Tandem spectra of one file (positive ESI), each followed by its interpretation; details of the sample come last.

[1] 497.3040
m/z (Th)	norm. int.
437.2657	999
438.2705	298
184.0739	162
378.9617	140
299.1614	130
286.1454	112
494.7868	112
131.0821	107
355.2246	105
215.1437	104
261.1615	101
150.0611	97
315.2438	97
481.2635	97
Ion formula probably C25H47NaO6P+. This ion alone may not settle the call. Some main peaks are unassigned, so the spectrum may be mixed. Eluted at 7.1 min.

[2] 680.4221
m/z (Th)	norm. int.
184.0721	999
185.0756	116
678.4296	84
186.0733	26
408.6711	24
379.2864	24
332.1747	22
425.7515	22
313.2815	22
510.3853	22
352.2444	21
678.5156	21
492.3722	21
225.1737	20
Ion formula probably C37H63NO8P+. Eluted at 7.2 min.
Annotated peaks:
- 184.0721: C5H15NO4P+

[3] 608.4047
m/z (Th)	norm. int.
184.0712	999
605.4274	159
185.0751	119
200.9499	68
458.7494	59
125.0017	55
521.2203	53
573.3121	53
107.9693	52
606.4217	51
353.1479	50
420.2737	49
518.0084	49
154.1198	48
Tentatively the lipid LPC 26:5 (C34H60NO7P, [M+H-H2O]+). A better scan would help confirm this. Eluted at 7.4 min.
Annotated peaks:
- 353.1479: C18H26O5P+
- 184.0712: C5H15NO4P+

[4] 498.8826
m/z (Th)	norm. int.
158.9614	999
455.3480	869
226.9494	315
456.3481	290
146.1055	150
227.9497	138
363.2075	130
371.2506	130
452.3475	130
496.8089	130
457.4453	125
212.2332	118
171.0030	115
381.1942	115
Reads as inorganic or metal-containing ion. A better scan would help confirm this. Eluted at 9.3 min.

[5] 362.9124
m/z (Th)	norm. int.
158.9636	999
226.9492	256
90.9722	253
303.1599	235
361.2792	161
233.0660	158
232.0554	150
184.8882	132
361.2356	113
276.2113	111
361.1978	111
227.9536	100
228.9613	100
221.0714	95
Reads as inorganic or metal-containing ion. A better scan would help confirm this. Eluted at 9.3 min.

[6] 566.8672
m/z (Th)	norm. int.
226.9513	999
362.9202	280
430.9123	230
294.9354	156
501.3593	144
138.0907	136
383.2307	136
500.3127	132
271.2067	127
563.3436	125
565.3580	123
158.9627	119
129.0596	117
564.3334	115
Reads as inorganic or metal-containing ion. A better scan would help confirm this. Eluted at 9.3 min.

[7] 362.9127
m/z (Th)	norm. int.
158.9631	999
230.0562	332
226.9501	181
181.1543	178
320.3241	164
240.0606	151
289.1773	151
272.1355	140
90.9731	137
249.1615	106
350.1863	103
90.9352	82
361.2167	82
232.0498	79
Reads as inorganic or metal-containing ion. A better scan would help confirm this. Eluted at 9.9 min.

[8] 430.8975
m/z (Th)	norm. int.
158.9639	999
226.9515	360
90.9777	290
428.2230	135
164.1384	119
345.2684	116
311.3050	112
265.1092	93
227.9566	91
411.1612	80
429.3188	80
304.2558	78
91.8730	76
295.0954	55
Reads as inorganic or metal-containing ion. Eluted at 9.9 min.

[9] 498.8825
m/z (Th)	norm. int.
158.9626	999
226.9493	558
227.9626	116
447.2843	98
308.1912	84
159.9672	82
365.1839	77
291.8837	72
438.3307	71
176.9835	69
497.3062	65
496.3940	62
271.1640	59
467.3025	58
Reads as inorganic or metal-containing ion. A better scan would help confirm this. Eluted at 9.9 min.

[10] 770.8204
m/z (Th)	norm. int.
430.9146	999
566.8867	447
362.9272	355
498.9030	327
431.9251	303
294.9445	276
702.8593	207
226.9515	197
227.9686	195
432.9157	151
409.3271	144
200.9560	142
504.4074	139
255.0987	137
Likely salt cluster ion: C8H13O23S2Na10+. A better scan would help confirm this. Eluted at 10.0 min.

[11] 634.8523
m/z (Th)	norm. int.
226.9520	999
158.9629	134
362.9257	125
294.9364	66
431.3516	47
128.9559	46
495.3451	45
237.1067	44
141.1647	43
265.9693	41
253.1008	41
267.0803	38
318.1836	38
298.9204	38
Reads as inorganic or metal-containing ion. A better scan would help confirm this. Eluted at 10.0 min.

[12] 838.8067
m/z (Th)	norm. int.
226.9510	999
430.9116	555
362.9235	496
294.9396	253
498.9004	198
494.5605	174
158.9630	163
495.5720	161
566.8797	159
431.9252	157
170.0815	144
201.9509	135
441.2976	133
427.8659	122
Likely salt cluster ion: C9H11N2O25Na11K+. A better scan would help confirm this. Eluted at 10.3 min.

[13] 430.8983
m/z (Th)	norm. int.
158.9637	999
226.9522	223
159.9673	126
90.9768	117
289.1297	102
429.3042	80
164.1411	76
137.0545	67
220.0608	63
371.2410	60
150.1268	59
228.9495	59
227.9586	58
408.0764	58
Reads as inorganic or metal-containing ion. Eluted at 10.5 min.

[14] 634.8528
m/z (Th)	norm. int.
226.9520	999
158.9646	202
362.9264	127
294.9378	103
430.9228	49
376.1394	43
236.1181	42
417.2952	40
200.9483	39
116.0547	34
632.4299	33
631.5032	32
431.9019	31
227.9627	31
Reads as inorganic or metal-containing ion. Eluted at 10.6 min.

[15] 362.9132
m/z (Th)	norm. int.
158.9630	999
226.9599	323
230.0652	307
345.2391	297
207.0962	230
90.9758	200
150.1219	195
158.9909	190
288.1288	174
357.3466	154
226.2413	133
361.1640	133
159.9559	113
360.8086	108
Reads as inorganic or metal-containing ion. A better scan would help confirm this. Eluted at 11.0 min.

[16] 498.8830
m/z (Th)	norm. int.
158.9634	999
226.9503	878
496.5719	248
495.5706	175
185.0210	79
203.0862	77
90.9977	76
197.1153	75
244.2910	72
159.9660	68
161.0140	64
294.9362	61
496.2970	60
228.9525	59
Reads as inorganic or metal-containing ion. A better scan would help confirm this. Eluted at 11.0 min.

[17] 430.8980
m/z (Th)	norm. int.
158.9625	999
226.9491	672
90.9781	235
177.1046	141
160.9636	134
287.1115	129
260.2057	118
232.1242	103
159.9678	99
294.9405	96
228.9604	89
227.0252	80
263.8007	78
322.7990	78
Reads as inorganic or metal-containing ion. Eluted at 11.1 min.

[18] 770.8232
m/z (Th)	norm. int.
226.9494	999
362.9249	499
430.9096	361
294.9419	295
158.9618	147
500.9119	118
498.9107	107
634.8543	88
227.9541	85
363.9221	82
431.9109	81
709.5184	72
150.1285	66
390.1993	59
Likely salt cluster ion: C8H13O23S2Na10+. A better scan would help confirm this. Eluted at 11.1 min.

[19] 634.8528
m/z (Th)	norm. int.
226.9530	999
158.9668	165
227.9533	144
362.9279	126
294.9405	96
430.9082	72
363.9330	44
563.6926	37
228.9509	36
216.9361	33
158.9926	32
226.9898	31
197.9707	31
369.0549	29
Reads as inorganic or metal-containing ion. Eluted at 11.2 min.

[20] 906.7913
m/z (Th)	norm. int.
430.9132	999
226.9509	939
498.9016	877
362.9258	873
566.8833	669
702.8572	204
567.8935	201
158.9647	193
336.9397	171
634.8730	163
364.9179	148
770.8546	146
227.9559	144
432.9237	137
Likely salt cluster ion: C10H15O27S2Na12+. Eluted at 11.3 min.

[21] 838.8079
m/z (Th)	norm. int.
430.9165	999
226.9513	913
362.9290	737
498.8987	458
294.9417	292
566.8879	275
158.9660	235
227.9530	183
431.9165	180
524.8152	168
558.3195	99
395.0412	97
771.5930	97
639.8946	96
Likely salt cluster ion: C9H11N2O25Na11K+. Eluted at 11.3 min.

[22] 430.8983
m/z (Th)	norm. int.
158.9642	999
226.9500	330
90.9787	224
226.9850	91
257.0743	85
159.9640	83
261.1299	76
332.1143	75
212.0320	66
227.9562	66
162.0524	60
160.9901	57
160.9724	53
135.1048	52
Reads as inorganic or metal-containing ion. Eluted at 11.6 min.

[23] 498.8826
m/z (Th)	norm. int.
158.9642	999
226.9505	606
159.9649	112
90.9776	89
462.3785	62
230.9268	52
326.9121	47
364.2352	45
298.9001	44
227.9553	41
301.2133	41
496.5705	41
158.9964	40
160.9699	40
Reads as inorganic or metal-containing ion. Eluted at 11.6 min.

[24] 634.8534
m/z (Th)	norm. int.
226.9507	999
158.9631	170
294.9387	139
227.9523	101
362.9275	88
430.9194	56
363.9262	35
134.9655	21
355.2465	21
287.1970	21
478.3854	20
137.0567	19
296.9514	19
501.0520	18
Reads as inorganic or metal-containing ion. Eluted at 11.7 min.

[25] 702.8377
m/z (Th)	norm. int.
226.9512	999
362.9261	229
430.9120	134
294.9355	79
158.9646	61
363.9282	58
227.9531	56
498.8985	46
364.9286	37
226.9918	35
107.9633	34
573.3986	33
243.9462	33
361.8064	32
Likely salt cluster ion: C7H9N2O21Na9K+. Eluted at 11.9 min.

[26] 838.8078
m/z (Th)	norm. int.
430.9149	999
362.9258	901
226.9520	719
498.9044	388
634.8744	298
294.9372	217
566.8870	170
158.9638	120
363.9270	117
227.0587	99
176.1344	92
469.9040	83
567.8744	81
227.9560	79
Likely salt cluster ion: C9H11N2O25Na11K+. Eluted at 11.9 min.

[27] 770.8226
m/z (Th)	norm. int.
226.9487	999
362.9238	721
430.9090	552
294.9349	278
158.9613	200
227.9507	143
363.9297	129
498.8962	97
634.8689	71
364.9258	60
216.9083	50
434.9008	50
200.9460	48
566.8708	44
Likely salt cluster ion: C8H13O23S2Na10+. Eluted at 12.1 min.

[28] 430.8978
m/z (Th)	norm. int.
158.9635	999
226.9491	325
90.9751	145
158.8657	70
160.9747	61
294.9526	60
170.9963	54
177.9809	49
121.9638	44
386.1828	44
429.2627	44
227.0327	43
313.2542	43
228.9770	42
Reads as inorganic or metal-containing ion. Eluted at 12.1 min.

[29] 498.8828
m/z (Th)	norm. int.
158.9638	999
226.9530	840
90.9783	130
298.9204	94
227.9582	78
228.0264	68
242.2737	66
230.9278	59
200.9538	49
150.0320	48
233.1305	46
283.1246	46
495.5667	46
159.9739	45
Reads as inorganic or metal-containing ion. Eluted at 12.1 min.

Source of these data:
Sample origin: Acropora yongei
Acquired on: maXis
Sample metadata: extract: 70% methanol; material: coral tissue extract; method: C18 UPLC, positive ESI, maXis Q-TOF
Data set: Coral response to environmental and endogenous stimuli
